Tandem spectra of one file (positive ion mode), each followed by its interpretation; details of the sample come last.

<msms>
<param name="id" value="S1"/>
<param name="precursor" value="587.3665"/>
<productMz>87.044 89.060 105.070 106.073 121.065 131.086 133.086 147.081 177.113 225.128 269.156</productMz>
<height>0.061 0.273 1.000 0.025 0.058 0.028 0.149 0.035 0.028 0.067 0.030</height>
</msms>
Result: Fragments with one fitting formula: 133.086 C6H13O3+, 121.065 C8H9O+, 105.070 C8H9+, 89.060 C4H9O2+, 87.044 C4H7O2+. Possible markers: 89.060 (polyethylene glycol unit). Retention time: 10.1 min.

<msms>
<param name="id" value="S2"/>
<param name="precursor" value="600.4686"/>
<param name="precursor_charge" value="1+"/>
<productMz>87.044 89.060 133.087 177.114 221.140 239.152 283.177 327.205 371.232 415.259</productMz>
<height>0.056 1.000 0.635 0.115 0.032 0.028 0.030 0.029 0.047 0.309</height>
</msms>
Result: Likely Polidocanol, CCCCCCCCCCCCOCCOCCOCCOCCOCCOCCOCCOCCOCCO or a close isomer (C30H62O10, [M+NH4]+). Likely class: Organooxygen compounds. A better scan would help confirm this. Retention time: 10.0 min.
Peak formulas, by exact mass: 87.044: C4H7O2+; 89.060: C4H9O2+; 133.087: C6H13O3+
Structure candidates for C30H62O10 [M+NH4]+, most likely first: Polidocanol, CCCCCCCCCCCCOCCOCCOCCOCCOCCOCCOCCOCCOCCO (0.76); something else (0.24)

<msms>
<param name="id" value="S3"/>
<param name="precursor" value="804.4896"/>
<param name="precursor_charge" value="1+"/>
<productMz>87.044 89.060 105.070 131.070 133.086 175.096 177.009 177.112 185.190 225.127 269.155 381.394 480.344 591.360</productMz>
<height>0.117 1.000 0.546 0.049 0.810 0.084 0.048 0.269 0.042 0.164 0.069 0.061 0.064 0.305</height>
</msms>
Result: Tentative composition C44H70NO12+. A better scan would help confirm this. Retention time: 10.2 min.
Peak formulas, by exact mass: 87.044: C4H7O2+; 105.070: C8H9+; 131.070: C6H11O3+; 175.096: C8H15O4+; 185.190: C12H25O+; 225.127: C16H17O+; 591.360: C29H53NO11+•

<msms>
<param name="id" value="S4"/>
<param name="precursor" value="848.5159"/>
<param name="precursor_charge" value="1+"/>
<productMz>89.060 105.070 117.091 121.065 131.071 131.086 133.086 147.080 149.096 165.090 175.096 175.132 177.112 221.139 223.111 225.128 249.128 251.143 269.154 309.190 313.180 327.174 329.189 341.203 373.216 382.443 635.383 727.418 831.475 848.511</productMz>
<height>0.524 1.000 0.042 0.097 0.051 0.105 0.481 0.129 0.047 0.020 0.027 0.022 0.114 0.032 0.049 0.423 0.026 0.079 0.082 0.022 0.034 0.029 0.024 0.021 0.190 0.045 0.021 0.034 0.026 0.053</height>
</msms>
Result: Tentative composition C46H74NO13+. Retention time: 10.2 min.
Peak formulas, by exact mass: 105.070: C8H9+; 117.091: C6H13O2+; 121.065: C8H9O+; 131.071: C6H11O3+; 131.086: C10H11+; 147.080: C10H11O+; 149.096: C10H13O+; 223.111: C16H15O+; 225.128: C16H17O+; 251.143: C18H19O+; 269.154: C18H21O2+; 373.216: C26H29O2+; 848.511: C46H74NO13+ (precursor)

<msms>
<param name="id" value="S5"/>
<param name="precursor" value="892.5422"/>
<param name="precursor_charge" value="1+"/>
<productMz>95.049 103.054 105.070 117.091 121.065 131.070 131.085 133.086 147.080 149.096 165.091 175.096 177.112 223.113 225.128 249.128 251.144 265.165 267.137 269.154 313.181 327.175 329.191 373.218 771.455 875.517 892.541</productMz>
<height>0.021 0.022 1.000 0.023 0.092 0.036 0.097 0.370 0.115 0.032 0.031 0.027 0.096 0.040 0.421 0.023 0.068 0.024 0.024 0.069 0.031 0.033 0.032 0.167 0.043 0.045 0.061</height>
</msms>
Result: Tentative composition C48H78NO14+. Retention time: 10.2 min.
Peak formulas, by exact mass: 105.070: C8H9+; 121.065: C8H9O+; 131.085: C10H11+; 147.080: C10H11O+; 225.128: C16H17O+; 251.144: C18H19O+; 269.154: C18H21O2+; 875.517: C48H75O14+ (loss of NH3); 892.541: C48H78NO14+ (precursor)
Structure candidates for C48H74O14 [M+NH4]+, most likely first: CC(c1ccccc1)c1ccc(OCCOCCOCCOCCOCCOCCOCCOCCOCCOCCOCCOCCOCCO)c(C(C)c2ccccc2)c1 (0.23); something else (0.77)

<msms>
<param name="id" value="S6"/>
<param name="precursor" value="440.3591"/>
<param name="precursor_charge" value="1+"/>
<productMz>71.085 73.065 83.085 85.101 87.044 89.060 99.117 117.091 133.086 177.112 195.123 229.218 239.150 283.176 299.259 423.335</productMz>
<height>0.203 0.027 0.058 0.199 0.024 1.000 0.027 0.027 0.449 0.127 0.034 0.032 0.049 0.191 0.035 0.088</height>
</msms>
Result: Tentatively CCCCCCCCCCOCCOCCOCCOCCOCCOCCO or a related isomer (C22H46O7, [M+NH4]+). Likely class: Organooxygen compounds. Retention time: 10.0 min.
Peak formulas, by exact mass: 71.085: C5H11+; 83.085: C6H11+; 85.101: C6H13+; 89.060: C4H9O2+; 133.086: C6H13O3+; 177.112: C8H17O4+
Structure candidates for C22H46O7 [M+NH4]+, most likely first: CCCCCCCCCCOCCOCCOCCOCCOCCOCCO (0.64); CC(C)CCCCCCCOCCOCCOCCOCCOCCOCCO (0.06); something else (0.30)

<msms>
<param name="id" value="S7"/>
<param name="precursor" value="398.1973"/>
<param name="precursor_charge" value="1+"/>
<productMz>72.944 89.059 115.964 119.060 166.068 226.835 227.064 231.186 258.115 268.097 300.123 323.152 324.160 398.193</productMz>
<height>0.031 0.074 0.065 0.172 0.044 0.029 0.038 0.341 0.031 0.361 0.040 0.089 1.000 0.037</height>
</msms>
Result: Fragments with one fitting formula: 119.060 C7H7N2+, 89.059 C4H9O2+. Retention time: 10.2 min.

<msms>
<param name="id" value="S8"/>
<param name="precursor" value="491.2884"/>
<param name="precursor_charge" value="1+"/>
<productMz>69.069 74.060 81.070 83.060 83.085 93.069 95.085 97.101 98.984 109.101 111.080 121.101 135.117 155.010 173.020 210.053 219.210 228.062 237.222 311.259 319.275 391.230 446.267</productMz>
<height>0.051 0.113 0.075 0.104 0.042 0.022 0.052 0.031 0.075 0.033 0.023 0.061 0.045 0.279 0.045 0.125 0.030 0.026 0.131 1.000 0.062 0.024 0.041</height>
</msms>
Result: Formula candidates: C23H44N2O7P+, score 0.23. Fragments with one fitting formula: 121.101 C9H13+, 95.085 C7H11+, 83.060 C4H7N2+, 81.070 C6H9+, 74.060 C3H8NO+, 69.069 C5H9+. Retention time: 10.0 min.

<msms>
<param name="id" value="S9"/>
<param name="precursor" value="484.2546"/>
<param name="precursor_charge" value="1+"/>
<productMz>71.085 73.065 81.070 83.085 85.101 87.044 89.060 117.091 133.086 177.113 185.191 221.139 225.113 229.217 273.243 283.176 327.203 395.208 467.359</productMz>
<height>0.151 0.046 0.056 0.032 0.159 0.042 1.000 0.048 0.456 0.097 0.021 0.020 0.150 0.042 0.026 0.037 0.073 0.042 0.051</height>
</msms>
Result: Tentative composition C24H38NO9+. Retention time: 10.2 min.
Peak formulas, by exact mass: 71.085: C5H11+; 73.065: C4H9O+; 81.070: C6H9+; 85.101: C6H13+; 87.044: C4H7O2+; 89.060: C4H9O2+; 117.091: C6H13O2+; 133.086: C6H13O3+; 177.113: C8H17O4+; 225.113: C12H17O4+; 229.217: C14H29O2+

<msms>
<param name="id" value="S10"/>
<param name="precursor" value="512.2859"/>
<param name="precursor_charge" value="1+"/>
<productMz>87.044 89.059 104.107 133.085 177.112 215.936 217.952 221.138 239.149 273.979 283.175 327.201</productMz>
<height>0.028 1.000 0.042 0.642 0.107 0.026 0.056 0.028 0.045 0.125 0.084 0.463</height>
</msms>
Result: Formula candidates: C26H42NO9+, score 0.77. Under C26H42NO9+: peaks explained: 327.201 C14H31O8+, 283.175 C12H27O7+, 239.149 C10H23O6+, 177.112 C8H17O4+, 133.085 C6H13O3+, 104.107 C5H14NO+, 89.059 C4H9O2+. Retention time: 10.2 min.

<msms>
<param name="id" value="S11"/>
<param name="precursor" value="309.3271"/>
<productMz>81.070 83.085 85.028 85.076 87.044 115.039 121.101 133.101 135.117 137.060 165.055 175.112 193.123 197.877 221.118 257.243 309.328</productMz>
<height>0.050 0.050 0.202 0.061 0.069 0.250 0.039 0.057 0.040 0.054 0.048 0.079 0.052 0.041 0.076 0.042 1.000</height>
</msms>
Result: Fragments with one fitting formula: 87.044 C4H7O2+, 85.076 C4H9N2+, 85.028 C4H5O2+, 83.085 C6H11+, 81.070 C6H9+. Retention time: 10.0 min.

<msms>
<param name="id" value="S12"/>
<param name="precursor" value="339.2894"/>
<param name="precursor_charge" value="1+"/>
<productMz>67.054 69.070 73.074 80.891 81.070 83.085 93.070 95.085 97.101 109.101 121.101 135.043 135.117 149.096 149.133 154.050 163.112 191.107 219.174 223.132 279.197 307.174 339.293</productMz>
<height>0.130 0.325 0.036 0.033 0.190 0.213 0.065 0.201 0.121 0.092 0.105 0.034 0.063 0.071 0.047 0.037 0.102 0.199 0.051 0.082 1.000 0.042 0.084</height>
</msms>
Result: Tentative composition C21H39O3+. Retention time: 10.2 min.
Peak formulas, by exact mass: 67.054: C5H7+; 69.070: C5H9+; 81.070: C6H9+; 83.085: C6H11+; 93.070: C7H9+; 95.085: C7H11+; 97.101: C7H13+; 109.101: C8H13+; 121.101: C9H13+; 135.117: C10H15+; 149.096: C10H13O+ (loss of C11H26O2); 149.133: C11H17+ (loss of C10H22O3); 163.112: C11H15O+ (loss of C10H24O2); 339.293: C21H39O3+ (precursor)

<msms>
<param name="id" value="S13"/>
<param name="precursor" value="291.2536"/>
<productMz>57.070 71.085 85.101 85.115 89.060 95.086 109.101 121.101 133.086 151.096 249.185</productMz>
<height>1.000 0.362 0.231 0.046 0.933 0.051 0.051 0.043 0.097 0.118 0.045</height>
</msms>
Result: Likely 2-[2-(2-decoxyethoxy)ethoxy]ethanol, CCCCCCCCCCOCCOCCOCCO or a close isomer (C16H34O4, [M+H]+). Likely class: Organooxygen compounds. Retention time: 10.1 min.
Peak formulas, by exact mass: 57.070: C4H9+; 71.085: C5H11+; 85.101: C6H13+; 95.086: C7H11+ (loss of C9H24O4); 109.101: C8H13+ (loss of C8H22O4); 121.101: C9H13+ (loss of C7H22O4); 151.096: C6H15O4+ (loss of C10H20)
Structure candidates for C16H34O4 [M+H]+, most likely first: 2-[2-(2-decoxyethoxy)ethoxy]ethanol, CCCCCCCCCCOCCOCCOCCO (0.72); something else (0.28)

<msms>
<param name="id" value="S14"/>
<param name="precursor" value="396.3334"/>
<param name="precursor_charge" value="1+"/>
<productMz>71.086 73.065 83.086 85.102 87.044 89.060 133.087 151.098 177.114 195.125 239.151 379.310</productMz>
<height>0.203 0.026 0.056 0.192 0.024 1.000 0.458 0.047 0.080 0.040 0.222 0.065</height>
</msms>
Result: Tentatively 2-[2-[2-[2-(2-decoxyethoxy)ethoxy]ethoxy]ethoxy]ethanol, CCCCCCCCCCOCCOCCOCCOCCOCCO or a related isomer (C20H42O6, [M+NH4]+). Likely class: Organooxygen compounds. Retention time: 10.0 min.
Peak formulas, by exact mass: 71.086: C5H11+; 83.086: C6H11+; 85.102: C6H13+; 89.060: C4H9O2+
Structure candidates for C20H42O6 [M+NH4]+, most likely first: 2-[2-[2-[2-(2-decoxyethoxy)ethoxy]ethoxy]ethoxy]ethanol, CCCCCCCCCCOCCOCCOCCOCCOCCO (0.52); CCCCC(C)CCCCOCCOCCOCCOCCOCCO (0.06); CCCCCCC(C)CCOCCOCCOCCOCCOCCO (0.05); CC(C)CCCCCCCOCCOCCOCCOCCOCCO (0.04); CCCCCC(C)CCCOCCOCCOCCOCCOCCO (0.04); something else (0.29)

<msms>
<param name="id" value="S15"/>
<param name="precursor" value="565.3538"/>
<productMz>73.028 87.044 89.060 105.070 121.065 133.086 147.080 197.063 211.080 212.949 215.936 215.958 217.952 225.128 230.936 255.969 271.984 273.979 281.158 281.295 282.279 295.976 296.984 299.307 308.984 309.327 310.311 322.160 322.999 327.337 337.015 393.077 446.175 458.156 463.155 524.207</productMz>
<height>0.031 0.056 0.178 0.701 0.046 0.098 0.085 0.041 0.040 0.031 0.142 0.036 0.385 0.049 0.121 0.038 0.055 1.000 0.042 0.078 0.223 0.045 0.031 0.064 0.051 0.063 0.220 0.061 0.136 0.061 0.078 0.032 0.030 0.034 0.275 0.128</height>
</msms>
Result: Fragments with one fitting formula: 133.086 C6H13O3+, 105.070 C8H9+, 89.060 C4H9O2+, 87.044 C4H7O2+. Possible markers: 89.060 (polyethylene glycol unit). Retention time: 10.1 min.

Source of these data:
Sample origin: Escherichia coli
MS platform: Orbitrap ID-X
Method: Orbitrap ID-X LC-MS/MS
Medium: M9
Extract: methanol pellet extraction
Data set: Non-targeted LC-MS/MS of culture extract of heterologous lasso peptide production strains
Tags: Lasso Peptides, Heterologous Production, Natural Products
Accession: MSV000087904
